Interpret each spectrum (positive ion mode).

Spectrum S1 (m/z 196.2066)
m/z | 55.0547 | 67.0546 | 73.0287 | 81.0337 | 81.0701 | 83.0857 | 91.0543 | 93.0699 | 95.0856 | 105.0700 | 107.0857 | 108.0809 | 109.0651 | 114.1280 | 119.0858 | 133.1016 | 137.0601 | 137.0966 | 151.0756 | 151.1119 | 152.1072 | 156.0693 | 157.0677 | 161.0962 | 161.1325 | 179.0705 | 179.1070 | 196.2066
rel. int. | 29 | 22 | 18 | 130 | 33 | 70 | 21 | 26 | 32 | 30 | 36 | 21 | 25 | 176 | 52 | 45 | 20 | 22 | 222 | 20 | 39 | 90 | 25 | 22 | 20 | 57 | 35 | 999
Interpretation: Ion formula probably C13H26N+. RT 168 s.

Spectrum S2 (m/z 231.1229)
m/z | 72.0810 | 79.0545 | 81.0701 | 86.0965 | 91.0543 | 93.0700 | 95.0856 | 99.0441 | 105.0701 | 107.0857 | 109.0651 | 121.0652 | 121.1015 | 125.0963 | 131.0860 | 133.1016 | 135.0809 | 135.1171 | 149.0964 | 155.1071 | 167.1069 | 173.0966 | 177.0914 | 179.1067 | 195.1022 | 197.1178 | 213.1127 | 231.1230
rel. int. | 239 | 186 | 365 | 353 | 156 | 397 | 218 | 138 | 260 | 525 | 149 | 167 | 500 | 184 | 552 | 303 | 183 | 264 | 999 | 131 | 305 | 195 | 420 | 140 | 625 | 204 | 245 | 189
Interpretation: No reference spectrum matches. No confident formula. Losses from the precursor: H2O to 213.1127, 2 H2O to 195.1022, 3 H2O to 177.0914, CH2O2 + H2O to 167.1069. Small ions: 155.1071 C9H15O2+, 125.0963 C8H13O+, 121.1015 C9H13+, 109.0651 C7H9O+, 107.0857 C8H11+, 99.0441 C5H7O2+, 95.0856 C7H11+, 93.0700 C7H9+, 86.0965 C5H12N+, 81.0701 C6H9+, 79.0545 C6H7+, 72.0810 C4H10N+. RT 167 s.

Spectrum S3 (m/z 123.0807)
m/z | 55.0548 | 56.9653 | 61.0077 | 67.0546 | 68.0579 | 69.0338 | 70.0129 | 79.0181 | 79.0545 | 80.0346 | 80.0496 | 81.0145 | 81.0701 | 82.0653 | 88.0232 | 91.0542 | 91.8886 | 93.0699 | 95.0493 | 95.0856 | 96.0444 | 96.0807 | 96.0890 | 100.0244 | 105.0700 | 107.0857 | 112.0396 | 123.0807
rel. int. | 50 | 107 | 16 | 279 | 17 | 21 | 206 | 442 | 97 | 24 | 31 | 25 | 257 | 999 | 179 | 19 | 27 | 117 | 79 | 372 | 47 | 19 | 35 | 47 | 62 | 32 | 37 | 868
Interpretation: C8H11O+; most likely C8H10O as [M+H]+. No structure assigned. RT 166 s.

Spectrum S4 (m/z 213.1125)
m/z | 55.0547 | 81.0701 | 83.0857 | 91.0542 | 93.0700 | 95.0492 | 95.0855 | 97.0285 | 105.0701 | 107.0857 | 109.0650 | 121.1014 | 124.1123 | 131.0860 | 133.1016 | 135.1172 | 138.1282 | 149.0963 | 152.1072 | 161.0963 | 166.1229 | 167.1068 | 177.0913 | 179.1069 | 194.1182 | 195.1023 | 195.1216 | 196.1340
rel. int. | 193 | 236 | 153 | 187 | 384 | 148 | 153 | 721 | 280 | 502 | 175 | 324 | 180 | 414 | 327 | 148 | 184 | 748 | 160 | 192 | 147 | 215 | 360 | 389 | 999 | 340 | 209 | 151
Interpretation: C11H17O4+; most likely C11H16O4 as [M+H]+. No structure assigned. RT 166 s.
Peak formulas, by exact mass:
  55.0547: C4H7+
  81.0701: C6H9+
  83.0857: C6H11+
  91.0542: C7H7+
  93.0700: C7H9+
  95.0492: C6H7O+
  95.0855: C7H11+
  97.0285: C5H5O2+
  105.0701: C8H9+
  107.0857: C8H11+
  109.0650: C7H9O+
  121.1014: C9H13+
  131.0860: C10H11+
  133.1016: C10H13+
  135.1172: C10H15+
  149.0963: C10H13O+
  167.1068: C10H15O2+
  177.0913: C11H13O2+
  195.1023: C11H15O3+

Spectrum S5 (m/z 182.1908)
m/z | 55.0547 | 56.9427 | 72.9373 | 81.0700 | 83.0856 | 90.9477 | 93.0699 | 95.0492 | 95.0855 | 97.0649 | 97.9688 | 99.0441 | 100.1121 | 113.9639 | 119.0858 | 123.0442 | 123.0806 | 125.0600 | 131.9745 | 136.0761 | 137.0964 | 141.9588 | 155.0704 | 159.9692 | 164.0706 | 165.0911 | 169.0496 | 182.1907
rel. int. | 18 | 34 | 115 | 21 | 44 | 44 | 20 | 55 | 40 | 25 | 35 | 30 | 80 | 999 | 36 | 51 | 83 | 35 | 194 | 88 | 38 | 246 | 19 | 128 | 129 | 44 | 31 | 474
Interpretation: Ion formula probably C12H24N+. Some main peaks are unassigned, so the spectrum may be mixed. RT 165 s.

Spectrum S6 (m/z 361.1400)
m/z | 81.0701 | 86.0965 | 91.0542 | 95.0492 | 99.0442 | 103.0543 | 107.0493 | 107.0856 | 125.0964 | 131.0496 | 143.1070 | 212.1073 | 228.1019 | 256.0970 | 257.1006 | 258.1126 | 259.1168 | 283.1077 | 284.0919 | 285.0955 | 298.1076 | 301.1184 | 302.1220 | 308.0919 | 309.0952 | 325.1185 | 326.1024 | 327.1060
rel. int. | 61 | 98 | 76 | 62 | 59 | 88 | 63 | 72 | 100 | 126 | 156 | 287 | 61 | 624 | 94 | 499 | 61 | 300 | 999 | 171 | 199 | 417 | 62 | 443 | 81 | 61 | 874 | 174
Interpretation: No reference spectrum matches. Ranked ion formulas (unconfirmed): C18H21N2O6+, score 0.38. Losses from the precursor: H2O + NH3 to 326.1024, C2H4O2 to 301.1184. Small ions: 143.1070 C8H15O2+, 125.0964 C8H13O+, 107.0856 C8H11+, 107.0493 C7H7O+, 103.0543 C8H7+, 99.0442 C5H7O2+, 95.0492 C6H7O+, 91.0542 C7H7+, 86.0965 C5H12N+, 81.0701 C6H9+. RT 168 s.

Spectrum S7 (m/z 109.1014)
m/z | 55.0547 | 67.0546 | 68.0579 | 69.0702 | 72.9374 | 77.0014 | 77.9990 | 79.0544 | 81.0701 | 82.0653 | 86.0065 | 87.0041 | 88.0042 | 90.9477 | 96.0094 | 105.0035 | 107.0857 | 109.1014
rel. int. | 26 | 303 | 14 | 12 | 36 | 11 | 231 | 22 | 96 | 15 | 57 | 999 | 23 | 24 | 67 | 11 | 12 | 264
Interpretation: Ion formula C8H13+; adduct and structure open. This scan alone may not settle the call. Some main peaks are unassigned, so the spectrum may be mixed. RT 168 s.

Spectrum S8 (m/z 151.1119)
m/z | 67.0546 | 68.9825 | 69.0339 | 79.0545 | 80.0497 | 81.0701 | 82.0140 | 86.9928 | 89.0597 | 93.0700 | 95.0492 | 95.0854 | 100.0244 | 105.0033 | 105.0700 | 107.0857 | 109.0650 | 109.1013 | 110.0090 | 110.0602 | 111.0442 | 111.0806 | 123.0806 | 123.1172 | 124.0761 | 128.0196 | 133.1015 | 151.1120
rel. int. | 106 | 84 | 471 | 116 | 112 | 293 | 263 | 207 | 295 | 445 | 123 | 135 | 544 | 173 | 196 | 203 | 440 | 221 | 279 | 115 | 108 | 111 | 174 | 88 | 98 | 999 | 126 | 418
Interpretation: Ion formula C10H15O+; adduct and structure open. RT 171 s.
Peak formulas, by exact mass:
  67.0546: C5H7+
  69.0339: C4H5O+
  79.0545: C6H7+
  81.0701: C6H9+
  93.0700: C7H9+
  95.0492: C6H7O+
  95.0854: C7H11+
  105.0700: C8H9+
  107.0857: C8H11+
  109.0650: C7H9O+
  109.1013: C8H13+
  111.0806: C7H11O+
  123.0806: C8H11O+
  123.1172: C9H15+
  133.1015: C10H13+
  151.1120: precursor

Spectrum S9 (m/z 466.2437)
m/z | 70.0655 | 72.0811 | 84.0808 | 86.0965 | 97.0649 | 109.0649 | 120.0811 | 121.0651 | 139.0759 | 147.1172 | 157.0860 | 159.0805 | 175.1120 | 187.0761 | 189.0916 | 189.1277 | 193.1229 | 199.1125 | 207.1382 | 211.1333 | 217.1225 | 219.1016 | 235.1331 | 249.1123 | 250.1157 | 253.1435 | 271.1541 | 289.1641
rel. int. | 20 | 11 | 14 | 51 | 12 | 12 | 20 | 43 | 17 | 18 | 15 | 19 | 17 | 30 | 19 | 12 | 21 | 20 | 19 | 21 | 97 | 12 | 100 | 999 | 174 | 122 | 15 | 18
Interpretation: C24H36NO8+; most likely C24H32O8 as [M+NH4]+. No structure assigned. RT 168 s.
Peak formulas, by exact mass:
  121.0651: C8H9O+
  217.1225: C14H17O2+
  235.1331: C14H19O3+
  249.1123: C14H17O4+
  253.1435: C14H21O4+

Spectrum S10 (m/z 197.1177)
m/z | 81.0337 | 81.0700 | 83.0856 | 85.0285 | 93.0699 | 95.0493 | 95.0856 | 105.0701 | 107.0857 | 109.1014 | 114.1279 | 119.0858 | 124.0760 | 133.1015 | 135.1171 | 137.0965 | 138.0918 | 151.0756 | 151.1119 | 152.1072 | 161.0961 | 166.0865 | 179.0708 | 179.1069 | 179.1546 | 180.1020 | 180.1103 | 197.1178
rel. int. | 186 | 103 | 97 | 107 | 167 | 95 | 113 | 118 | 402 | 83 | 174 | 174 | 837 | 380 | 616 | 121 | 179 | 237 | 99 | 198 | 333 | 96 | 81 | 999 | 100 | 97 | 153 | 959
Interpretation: Likely Loliolide, CC1(C)CC(O)CC2(C)OC(=O)C=C12 or a close isomer (C11H16O3, [M+H]+). RT 170 s.
Structure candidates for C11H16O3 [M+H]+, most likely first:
  Loliolide, CC1(C)CC(O)CC2(C)OC(=O)C=C12 48%
  CCC=CC1=C(CC(C)O)C(=O)OC1 (in silico) 5%
  CC(C)(O)C1C2CC3OC(=O)C1C3C2 4%
  something else 43%
Peak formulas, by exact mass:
  81.0337: C5H5O+
  81.0700: C6H9+
  83.0856: C6H11+
  85.0285: C4H5O2+
  93.0699: C7H9+
  95.0493: C6H7O+
  95.0856: C7H11+
  105.0701: C8H9+
  107.0857: C8H11+
  109.1014: C8H13+
  119.0858: C9H11+
  133.1015: C10H13+
  135.1171: C10H15+
  137.0965: C9H13O+
  151.0756: C9H11O2+
  151.1119: C10H15O+
  161.0961: C11H13O+
  179.1069: C11H15O2+
  197.1178: precursor

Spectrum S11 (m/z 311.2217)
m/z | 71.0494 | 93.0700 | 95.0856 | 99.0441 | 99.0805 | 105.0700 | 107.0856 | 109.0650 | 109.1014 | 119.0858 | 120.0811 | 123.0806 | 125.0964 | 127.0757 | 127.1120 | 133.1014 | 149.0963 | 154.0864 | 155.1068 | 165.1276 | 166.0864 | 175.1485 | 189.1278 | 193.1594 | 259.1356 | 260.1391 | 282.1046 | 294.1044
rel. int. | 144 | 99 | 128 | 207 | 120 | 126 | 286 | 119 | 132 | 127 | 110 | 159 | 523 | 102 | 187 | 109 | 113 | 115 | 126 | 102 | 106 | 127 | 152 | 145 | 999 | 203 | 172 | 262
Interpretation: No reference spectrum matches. No confident formula. Small ions: 165.1276 C11H17O+, 155.1068 C9H15O2+, 149.0963 C10H13O+, 133.1014 C10H13+, 127.1120 C8H15O+, 127.0757 C7H11O2+, 125.0964 C8H13O+, 123.0806 C8H11O+, 120.0811 C8H10N+, 119.0858 C9H11+, 109.1014 C8H13+, 109.0650 C7H9O+, 107.0856 C8H11+, 105.0700 C8H9+, 99.0805 C6H11O+, 99.0441 C5H7O2+, 95.0856 C7H11+, 93.0700 C7H9+, 71.0494 C4H7O+. RT 170 s.

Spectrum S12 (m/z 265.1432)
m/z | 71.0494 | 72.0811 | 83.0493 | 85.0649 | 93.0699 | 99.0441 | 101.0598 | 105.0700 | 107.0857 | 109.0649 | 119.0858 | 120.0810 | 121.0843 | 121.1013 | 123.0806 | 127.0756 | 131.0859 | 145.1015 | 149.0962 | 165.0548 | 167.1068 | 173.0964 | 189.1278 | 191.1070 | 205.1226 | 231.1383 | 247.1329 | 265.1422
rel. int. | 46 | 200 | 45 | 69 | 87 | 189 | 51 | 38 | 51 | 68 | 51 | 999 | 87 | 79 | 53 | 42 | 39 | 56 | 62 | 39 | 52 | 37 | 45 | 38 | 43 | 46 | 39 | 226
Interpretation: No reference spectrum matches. No confident formula. Small ions: 149.0962 C10H13O+, 145.1015 C11H13+, 123.0806 C8H11O+, 121.1013 C9H13+, 120.0810 C8H10N+, 119.0858 C9H11+, 109.0649 C7H9O+, 107.0857 C8H11+, 101.0598 C5H9O2+, 99.0441 C5H7O2+, 93.0699 C7H9+, 85.0649 C5H9O+, 72.0811 C4H10N+. RT 165 s.

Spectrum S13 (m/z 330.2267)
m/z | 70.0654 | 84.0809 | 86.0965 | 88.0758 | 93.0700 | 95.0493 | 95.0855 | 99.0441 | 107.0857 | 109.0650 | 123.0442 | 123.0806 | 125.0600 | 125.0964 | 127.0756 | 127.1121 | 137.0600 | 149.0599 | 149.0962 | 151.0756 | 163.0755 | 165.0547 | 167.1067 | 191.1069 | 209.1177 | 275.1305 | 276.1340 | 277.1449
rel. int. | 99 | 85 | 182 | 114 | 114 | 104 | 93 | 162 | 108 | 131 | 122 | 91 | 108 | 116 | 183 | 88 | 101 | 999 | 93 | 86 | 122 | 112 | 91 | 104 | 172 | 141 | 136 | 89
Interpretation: Ion formula probably C17H32NO5+. This scan alone may not settle the call. RT 170 s.
Structure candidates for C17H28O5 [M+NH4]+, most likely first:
  Arteether, CCOC1OC2OC3(C)CCC4C(C)CCC(C1C)C24OO3 15%
  something else 85%
Peak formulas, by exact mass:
  93.0700: C7H9+
  95.0493: C6H7O+
  95.0855: C7H11+
  99.0441: C5H7O2+
  107.0857: C8H11+
  109.0650: C7H9O+
  123.0442: C7H7O2+
  123.0806: C8H11O+
  125.0600: C7H9O2+
  125.0964: C8H13O+
  127.0756: C7H11O2+
  127.1121: C8H15O+
  137.0600: C8H9O2+
  149.0599: C9H9O2+
  149.0962: C10H13O+
  151.0756: C9H11O2+
  163.0755: C10H11O2+
  165.0547: C9H9O3+
  167.1067: C10H15O2+

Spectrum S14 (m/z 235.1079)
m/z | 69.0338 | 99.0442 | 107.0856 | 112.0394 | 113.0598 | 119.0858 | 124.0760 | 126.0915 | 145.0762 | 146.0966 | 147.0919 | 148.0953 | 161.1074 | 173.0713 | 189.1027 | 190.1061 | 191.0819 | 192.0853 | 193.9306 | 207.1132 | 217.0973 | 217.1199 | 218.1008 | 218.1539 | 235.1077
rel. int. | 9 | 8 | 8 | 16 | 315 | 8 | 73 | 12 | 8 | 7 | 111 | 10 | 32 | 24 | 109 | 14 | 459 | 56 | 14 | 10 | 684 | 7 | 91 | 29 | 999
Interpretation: Tentatively 4-(2-hydroxyethyl)-6,7-dimethyl-1H-quinoxaline-2,3-dione, Cc1cc2[nH]c(=O)c(=O)n(CCO)c2cc1C (C12H14N2O3, [M+H]+). RT 164 s.
Structure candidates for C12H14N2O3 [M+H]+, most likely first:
  4-(2-hydroxyethyl)-6,7-dimethyl-1H-quinoxaline-2,3-dione, Cc1cc2[nH]c(=O)c(=O)n(CCO)c2cc1C 54%
  something else 46%
Peak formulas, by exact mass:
  113.0598: C6H9O2+
  124.0760: C7H10NO+
  147.0919: C9H11N2+
  161.1074: C10H13N2+
  189.1027: C11H13N2O+
  191.0819: C10H11N2O2+
  217.0973: C12H13N2O2+
  235.1077: precursor

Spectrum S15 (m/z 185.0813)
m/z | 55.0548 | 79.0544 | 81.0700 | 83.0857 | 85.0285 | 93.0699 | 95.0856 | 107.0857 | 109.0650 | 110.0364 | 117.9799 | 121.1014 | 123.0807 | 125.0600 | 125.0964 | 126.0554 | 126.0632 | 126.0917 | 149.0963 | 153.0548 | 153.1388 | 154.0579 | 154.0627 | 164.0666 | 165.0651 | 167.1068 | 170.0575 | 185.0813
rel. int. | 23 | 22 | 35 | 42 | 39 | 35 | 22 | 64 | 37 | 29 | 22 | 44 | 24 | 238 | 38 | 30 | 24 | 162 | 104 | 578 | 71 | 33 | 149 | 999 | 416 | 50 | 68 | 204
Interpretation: Ion formula probably C9H13O4+. This scan alone may not settle the call. Some main peaks are unassigned, so the spectrum may be mixed. RT 169 s.

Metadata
Organism: Homo sapiens
Acquired on: Q Exactive
Study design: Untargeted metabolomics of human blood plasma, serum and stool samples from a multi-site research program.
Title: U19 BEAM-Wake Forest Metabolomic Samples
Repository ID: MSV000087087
